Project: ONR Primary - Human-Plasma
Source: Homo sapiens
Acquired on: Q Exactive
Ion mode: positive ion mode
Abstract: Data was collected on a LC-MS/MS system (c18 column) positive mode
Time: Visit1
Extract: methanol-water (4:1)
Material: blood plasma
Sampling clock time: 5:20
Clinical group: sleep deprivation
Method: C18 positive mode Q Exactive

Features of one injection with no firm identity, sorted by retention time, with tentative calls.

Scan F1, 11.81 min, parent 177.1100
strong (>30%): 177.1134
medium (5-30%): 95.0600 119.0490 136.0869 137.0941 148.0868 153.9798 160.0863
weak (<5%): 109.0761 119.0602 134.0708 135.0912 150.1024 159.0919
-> By mass alone: 109.0761 C6H9N2+, 95.0600 C5H7N2+. Formula: undetermined. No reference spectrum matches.

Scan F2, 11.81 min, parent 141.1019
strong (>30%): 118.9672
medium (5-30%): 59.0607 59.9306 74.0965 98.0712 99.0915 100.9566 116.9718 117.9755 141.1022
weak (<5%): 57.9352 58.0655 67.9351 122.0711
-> Ion formula C7H13N2O+; adduct and structure open. A better scan would help confirm this. Some main peaks are unassigned, so the spectrum may be mixed.

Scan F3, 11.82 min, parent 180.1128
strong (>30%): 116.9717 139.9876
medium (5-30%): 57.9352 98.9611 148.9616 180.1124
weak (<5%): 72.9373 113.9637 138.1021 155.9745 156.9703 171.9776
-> Best ion formula, uncertain: C9H14N3O+. A better scan would help confirm this. Some main peaks are unassigned, so the spectrum may be mixed.
